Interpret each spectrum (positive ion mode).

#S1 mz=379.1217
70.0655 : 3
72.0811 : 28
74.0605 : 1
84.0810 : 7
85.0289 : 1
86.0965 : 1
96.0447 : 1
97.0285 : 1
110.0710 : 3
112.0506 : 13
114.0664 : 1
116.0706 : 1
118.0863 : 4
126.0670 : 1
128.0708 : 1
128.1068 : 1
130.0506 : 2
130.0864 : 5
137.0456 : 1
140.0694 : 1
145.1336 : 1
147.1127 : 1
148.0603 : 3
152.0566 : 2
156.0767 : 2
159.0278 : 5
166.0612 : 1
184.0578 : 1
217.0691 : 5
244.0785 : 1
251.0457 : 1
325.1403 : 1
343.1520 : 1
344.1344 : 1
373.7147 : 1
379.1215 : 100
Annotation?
Losses from the precursor: C6H10O5 to 217.0691. By mass alone: 156.0767 C6H10N3O2+, 130.0506 C5H8NO3+, 118.0863 C5H12NO2+, 110.0710 C5H8N3+, 86.0965 C5H12N+, 84.0810 C5H10N+, 72.0811 C4H10N+, 70.0655 C4H8N+. It comes off at 0.3 min.

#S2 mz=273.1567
55.0548 : 9 C4H7+
60.0561 : 6
70.0654 : 94 C4H8N+
72.0811 : 83 C4H10N+
84.0445 : 49 C4H6NO+
84.0810 : 90 C5H10N+
86.0965 : 100 C5H12N+
98.0601 : 5 C5H8NO+
98.0965 : 11 C6H12N+
102.0550 : 16 C4H8NO2+
110.0713 : 5 C5H8N3+
112.0870 : 5 C5H10N3+
114.0663 : 43 C4H8N3O+
116.0706 : 35 C5H10NO2+
127.0864 : 25 C6H11N2O+
128.0708 : 11 C6H10NO2+
129.0658 : 12 C5H9N2O2+
129.1023 : 33 C6H13N2O+
130.0502 : 8 C5H8NO3+
130.0864 : 46 C6H12NO2+
143.1178 : 10 C7H15N2O+
147.1129 : 18 C6H15N2O2+
155.0814 : 17 C7H11N2O2+
158.0926 : 12 C6H12N3O2+
159.0766 : 9 C6H11N2O3+
171.1493 : 5 C9H19N2O+
173.0923 : 12 C7H13N2O3+
175.1191 : 46 C6H15N4O2+
184.1081 : 17 C8H14N3O2+
197.1287 : 18 C10H17N2O2+
209.1291 : 5
227.1396 : 9
240.0975 : 6
255.1316 : 19
255.1708 : 5
264.1507 : 9
Best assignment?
Ion formula probably C11H21N4O4+. It comes off at 0.5 min.

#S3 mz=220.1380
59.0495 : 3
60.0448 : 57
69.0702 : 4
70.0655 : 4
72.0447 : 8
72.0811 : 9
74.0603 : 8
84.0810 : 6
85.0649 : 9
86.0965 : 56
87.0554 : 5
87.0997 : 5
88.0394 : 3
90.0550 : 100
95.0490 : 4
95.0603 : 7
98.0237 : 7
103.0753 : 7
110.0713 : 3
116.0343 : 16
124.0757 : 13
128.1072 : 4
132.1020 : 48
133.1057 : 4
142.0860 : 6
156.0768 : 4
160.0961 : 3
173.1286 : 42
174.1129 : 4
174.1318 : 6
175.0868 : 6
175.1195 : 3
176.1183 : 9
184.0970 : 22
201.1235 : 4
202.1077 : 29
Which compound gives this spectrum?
[M+H]+ of C9H18N2O4; a weak lead is Serylleucine, CC(C)CC(NC(=O)C(N)CO)C(=O)O or something close to it. Likely class: Carboxylic acids and derivatives. The selected precursor is its M+1 isotope peak. It comes off at 0.5 min.

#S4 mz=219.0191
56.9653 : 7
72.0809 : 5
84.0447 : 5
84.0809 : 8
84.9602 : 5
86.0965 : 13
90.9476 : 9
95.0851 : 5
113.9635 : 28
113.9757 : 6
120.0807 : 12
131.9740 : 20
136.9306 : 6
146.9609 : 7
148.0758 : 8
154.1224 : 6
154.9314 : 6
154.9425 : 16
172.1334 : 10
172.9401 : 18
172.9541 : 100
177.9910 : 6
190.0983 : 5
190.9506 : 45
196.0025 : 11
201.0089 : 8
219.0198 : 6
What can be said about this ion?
Likely iron adduct ion: FeC6H13NO4+. This scan alone may not settle the call. It comes off at 1.1 min.

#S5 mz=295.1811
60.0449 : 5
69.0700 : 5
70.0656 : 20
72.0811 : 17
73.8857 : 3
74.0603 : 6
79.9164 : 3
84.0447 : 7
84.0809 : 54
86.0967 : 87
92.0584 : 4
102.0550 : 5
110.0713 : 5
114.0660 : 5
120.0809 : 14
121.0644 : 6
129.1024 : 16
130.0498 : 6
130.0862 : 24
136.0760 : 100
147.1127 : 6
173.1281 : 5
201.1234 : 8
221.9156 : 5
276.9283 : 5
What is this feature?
Ranked ion formulas (unconfirmed): C19H23N2O+, score 0.23. By mass alone: 147.1127 C6H15N2O2+, 136.0760 C8H10NO+, 120.0809 C8H10N+, 102.0550 C4H8NO2+, 86.0967 C5H12N+, 84.0809 C5H10N+, 84.0447 C4H6NO+, 74.0603 C3H8NO+, 72.0811 C4H10N+, 70.0656 C4H8N+, 69.0700 C5H9+. It comes off at 2.0 min.

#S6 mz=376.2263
55.0549 : 1
56.0500 : 8 C3H6N+
61.0113 : 2
70.0654 : 31 C4H8N+
71.0861 : 2
72.0811 : 10 C4H10N+
79.0547 : 2
81.0703 : 3
84.0809 : 4 C5H10N+
85.0650 : 2
86.0966 : 58 C5H12N+
87.0999 : 2
93.0701 : 3
104.0530 : 39 C4H10NS+
107.0858 : 2
116.0706 : 2
120.0809 : 20 C8H10N+
123.1165 : 2
124.1124 : 4
133.1007 : 2
135.1169 : 2
137.0966 : 2
166.0856 : 3
169.1333 : 15 C9H17N2O+
172.1156 : 41 C9H18NS+
183.1497 : 4
217.1372 : 100 C10H21N2OS+
218.1410 : 4
229.1557 : 3
245.1317 : 18 C11H21N2O2S+
263.1405 : 15
376.2221 : 9
Annotation?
[M+H]+ of C17H33N3O4S; a weak lead is Leu-Ile-Met, CCC(C)C(NC(=O)C(N)CC(C)C)C(=O)NC(CCSC)C(=O)O or something close to it. This scan alone may not settle the call. It comes off at 3.0 min.

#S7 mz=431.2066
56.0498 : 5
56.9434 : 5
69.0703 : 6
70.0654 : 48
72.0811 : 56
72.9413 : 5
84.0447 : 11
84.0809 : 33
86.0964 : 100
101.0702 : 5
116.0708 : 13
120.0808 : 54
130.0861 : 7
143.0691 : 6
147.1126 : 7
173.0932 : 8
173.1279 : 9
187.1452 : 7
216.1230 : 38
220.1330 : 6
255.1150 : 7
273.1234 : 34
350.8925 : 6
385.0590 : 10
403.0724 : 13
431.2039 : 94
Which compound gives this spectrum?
By mass alone: 147.1126 C6H15N2O2+, 120.0808 C8H10N+, 116.0708 C5H10NO2+, 101.0702 C4H9N2O+, 86.0964 C5H12N+, 84.0809 C5H10N+, 84.0447 C4H6NO+, 72.0811 C4H10N+, 70.0654 C4H8N+, 69.0703 C5H9+, 56.0498 C3H6N+. It comes off at 3.2 min.

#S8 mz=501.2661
50.0416 : 5
50.0803 : 5
54.9965 : 6
70.0656 : 35 C4H8N+
72.0812 : 16 C4H10N+
75.9305 : 6
84.0447 : 8 C4H6NO+
84.0810 : 29 C5H10N+
86.0964 : 100 C5H12N+
105.0118 : 7
110.0707 : 10 C5H8N3+
120.0807 : 18 C8H10N+
123.1267 : 7
129.1028 : 9 C6H13N2O+
136.0762 : 11 C8H10NO+
140.0683 : 29 C5H11NNaO2+
465.5378 : 7
501.2683 : 74 precursor
Identity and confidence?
Ion formula probably C24H38N4NaO6+. This ion alone may not settle the call. It comes off at 3.4 min.
